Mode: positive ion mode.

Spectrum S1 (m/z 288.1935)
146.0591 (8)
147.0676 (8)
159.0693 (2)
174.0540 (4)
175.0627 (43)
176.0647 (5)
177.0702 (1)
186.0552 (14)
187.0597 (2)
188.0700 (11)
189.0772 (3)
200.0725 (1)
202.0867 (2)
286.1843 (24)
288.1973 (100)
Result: Tentative composition C18H26NO2+. Confidence 0.80. RT 4.6 min.
Assigned peaks: 146.0591 = C9H8NO+; 174.0540 = C10H8NO2+; 188.0700 = C11H10NO2+; 202.0867 = C12H12NO2+ (loss of C6H14); 288.1973 = precursor

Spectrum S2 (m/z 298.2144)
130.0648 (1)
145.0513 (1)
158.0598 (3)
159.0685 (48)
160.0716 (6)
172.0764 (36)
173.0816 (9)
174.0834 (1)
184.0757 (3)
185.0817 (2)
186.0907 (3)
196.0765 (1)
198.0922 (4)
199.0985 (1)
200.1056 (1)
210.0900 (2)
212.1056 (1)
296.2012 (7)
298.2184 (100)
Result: [M+H]+ of C20H27NO; a weak lead is CCCCCCCCC=CCc1cc(=O)c2ccccc2[nH]1 or something close to it. Confidence 0.53. RT 4.7 min.
Assigned peaks: 158.0598 = C10H8NO+; 172.0764 = C11H10NO+; 184.0757 = C12H10NO+; 186.0907 = C12H12NO+; 198.0922 = C13H12NO+; 298.2184 = precursor
Ranked candidates for C20H27NO [M+H]+: CCCCCCCCC=CCc1cc(=O)c2ccccc2[nH]1: 0.53; 2-[(E)-dec-1-enyl]-1-methylquinolin-4-one, CCCCCCCCC=Cc1cc(=O)c2ccccc2n1C: 0.06; 2-octyl-1-prop-1-enylquinolin-4-one, CC=Cn1c(CCCCCCCC)cc(=O)c2ccccc21: 0.04; other: 0.37

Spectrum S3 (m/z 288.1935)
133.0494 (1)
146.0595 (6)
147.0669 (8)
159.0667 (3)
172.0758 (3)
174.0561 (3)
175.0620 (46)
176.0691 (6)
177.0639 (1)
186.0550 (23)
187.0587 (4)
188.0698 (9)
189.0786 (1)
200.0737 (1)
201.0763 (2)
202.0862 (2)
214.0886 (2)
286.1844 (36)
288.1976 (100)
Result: Tentative composition C18H26NO2+. Confidence 0.80. RT 4.7 min.
Assigned peaks: 146.0595 = C9H8NO+; 172.0758 = C11H10NO+; 174.0561 = C10H8NO2+; 176.0691 = C10H10NO2+; 188.0698 = C11H10NO2+; 202.0862 = C12H12NO2+ (loss of C6H14); 288.1976 = precursor

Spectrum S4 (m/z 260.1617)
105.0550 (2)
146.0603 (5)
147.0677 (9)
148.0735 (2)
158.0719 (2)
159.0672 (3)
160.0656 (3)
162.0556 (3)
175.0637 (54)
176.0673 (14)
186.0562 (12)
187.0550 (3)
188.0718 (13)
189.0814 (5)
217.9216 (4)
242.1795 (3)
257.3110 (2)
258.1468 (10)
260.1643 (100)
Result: Ion C16H22NO2+, likely [M+H]+ of C16H21NO2; structure open. Confidence 0.76. RT 4.7 min.
Assigned peaks: 146.0603 = C9H8NO+; 162.0556 = C9H8NO2+ (loss of C7H14); 188.0718 = C11H10NO2+ (loss of C5H12); 260.1643 = precursor
Ranked candidates for C16H21NO2 [M+H]+: 2-heptyl-3-hydroxy-4(1H)-Quinolone, CCCCCCCc1nc2ccccc2c(O)c1O: 0.25; other: 0.75

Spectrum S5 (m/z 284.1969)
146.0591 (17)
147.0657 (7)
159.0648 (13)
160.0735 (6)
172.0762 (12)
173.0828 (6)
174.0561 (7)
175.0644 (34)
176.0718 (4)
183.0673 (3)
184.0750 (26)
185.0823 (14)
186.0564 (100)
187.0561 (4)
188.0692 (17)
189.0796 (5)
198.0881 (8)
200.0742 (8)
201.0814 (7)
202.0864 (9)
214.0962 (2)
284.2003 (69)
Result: Reads as calcium adduct ion (CaC13H30N3O+). Confidence 0.91. RT 4.7 min.

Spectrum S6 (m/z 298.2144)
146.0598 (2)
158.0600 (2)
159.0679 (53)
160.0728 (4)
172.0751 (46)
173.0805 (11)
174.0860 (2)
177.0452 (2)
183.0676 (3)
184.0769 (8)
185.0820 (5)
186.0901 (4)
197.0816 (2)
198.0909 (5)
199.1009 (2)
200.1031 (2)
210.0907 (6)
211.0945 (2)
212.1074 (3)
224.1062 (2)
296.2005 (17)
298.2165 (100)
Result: [M+H]+ of C20H27NO; a weak lead is CCCCCCCCC=CCc1cc(=O)c2ccccc2[nH]1 or something close to it. Confidence 0.51. RT 4.7 min.
Assigned peaks: 172.0751 = C11H10NO+; 184.0769 = C12H10NO+; 186.0901 = C12H12NO+; 198.0909 = C13H12NO+; 212.1074 = C14H14NO+ (loss of C6H14); 298.2165 = precursor
Ranked candidates for C20H27NO [M+H]+: CCCCCCCCC=CCc1cc(=O)c2ccccc2[nH]1: 0.51; 2-[(E)-dec-1-enyl]-1-methylquinolin-4-one, CCCCCCCCC=Cc1cc(=O)c2ccccc2n1C: 0.06; 2-octyl-1-prop-1-enylquinolin-4-one, CC=Cn1c(CCCCCCCC)cc(=O)c2ccccc21: 0.04; other: 0.39

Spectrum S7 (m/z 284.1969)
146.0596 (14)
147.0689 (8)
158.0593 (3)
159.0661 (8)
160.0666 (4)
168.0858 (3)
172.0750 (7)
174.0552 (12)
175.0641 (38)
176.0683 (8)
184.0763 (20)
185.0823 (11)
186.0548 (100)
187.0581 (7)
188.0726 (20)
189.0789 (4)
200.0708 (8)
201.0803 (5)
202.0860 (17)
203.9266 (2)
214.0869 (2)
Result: Reads as calcium adduct ion (CaC13H30N3O+). Confidence 0.91. RT 4.7 min.

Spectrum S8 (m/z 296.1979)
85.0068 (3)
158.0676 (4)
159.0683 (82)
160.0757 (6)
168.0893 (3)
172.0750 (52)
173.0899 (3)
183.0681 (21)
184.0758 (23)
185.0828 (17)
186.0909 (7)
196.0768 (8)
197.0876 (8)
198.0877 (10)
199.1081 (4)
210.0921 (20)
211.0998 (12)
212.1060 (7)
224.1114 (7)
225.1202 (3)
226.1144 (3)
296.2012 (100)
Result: Tentative composition C20H26NO+. Class: Quinolines and derivatives. Confidence 0.79. RT 4.8 min.
Assigned peaks: 160.0757 = C10H10NO+; 172.0750 = C11H10NO+; 184.0758 = C12H10NO+; 186.0909 = C12H12NO+; 196.0768 = C13H10NO+; 210.0921 = C14H12NO+ (loss of C6H14); 212.1060 = C14H14NO+ (loss of C6H12); 296.2012 = precursor

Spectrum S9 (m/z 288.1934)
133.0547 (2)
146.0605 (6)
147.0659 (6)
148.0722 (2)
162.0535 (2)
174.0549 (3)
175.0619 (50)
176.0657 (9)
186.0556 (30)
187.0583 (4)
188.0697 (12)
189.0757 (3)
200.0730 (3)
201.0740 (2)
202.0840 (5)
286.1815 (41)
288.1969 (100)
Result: Ion formula C18H26NO2+; adduct and structure open. RT 4.8 min.

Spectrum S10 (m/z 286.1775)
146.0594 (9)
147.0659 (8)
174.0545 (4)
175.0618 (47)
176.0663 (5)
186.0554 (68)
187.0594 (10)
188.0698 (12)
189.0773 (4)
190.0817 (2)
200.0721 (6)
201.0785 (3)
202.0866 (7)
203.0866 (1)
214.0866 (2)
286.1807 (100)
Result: Reads as calcium adduct ion (CaC15H29NNa+). Confidence 0.79. RT 4.9 min.

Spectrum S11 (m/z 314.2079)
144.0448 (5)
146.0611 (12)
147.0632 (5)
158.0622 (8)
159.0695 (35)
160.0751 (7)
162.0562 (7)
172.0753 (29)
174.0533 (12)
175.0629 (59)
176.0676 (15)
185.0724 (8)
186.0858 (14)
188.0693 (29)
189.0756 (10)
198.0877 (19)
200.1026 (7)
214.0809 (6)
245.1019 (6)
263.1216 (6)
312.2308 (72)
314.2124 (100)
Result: Ion C20H28NO2+, likely [M+H]+ of C20H27NO2; structure open. Confidence 0.94. RT 4.9 min.
Assigned peaks: 144.0448 = C9H6NO+; 146.0611 = C9H8NO+; 162.0562 = C9H8NO2+; 172.0753 = C11H10NO+; 174.0533 = C10H8NO2+; 188.0693 = C11H10NO2+; 314.2124 = precursor
Ranked candidates for C20H27NO2 [M+H]+: 1-hydroxy-2-[(Z)-undec-4-enyl]quinolin-4-one, CCCCCCC=CCCCc1cc(=O)c2ccccc2n1O: 0.30; other: 0.70

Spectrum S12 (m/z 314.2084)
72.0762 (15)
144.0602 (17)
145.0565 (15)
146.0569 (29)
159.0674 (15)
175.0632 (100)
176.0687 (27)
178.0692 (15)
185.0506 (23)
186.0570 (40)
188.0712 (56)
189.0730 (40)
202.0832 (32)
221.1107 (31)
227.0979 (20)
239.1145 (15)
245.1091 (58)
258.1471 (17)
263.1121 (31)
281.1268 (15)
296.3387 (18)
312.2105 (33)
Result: Tentative composition C20H28NO2+. RT 5.2 min.

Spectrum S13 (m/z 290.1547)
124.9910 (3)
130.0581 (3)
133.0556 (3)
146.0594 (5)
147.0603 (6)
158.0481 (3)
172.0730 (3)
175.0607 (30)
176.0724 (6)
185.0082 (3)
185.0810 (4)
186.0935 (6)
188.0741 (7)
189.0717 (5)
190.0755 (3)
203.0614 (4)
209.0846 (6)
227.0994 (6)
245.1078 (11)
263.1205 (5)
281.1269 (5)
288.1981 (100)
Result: Reads as calcium adduct ion (CaC13H29NOCl+). Confidence 0.60. RT 5.3 min.

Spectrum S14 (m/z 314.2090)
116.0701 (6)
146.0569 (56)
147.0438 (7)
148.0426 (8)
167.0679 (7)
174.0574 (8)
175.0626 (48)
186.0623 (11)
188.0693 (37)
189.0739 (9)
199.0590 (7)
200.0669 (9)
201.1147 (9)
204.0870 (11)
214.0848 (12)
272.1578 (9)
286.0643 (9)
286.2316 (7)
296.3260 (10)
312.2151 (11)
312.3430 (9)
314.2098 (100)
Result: Tentative composition C20H28NO2+. RT 5.4 min.

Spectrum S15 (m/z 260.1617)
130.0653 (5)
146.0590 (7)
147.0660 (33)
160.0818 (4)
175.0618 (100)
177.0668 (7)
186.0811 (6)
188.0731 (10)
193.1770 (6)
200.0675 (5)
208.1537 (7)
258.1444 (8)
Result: Ion C16H22NO2+, likely [M+H]+ of C16H21NO2; structure open. Confidence 0.75. RT 5.4 min.
Assigned peaks: 130.0653 = C9H8N+; 146.0590 = C9H8NO+
Ranked candidates for C16H21NO2 [M+H]+: 2-heptyl-3-hydroxy-4(1H)-Quinolone, CCCCCCCc1nc2ccccc2c(O)c1O: 0.24; other: 0.76

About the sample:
Sample origin: Pseudomonas aeruginosa
MS platform: microTOF LC
Genotype: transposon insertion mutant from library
Extract: ethyl acetate/methanol
Strain: PA14
Data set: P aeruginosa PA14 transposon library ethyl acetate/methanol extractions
Tags: proteomics
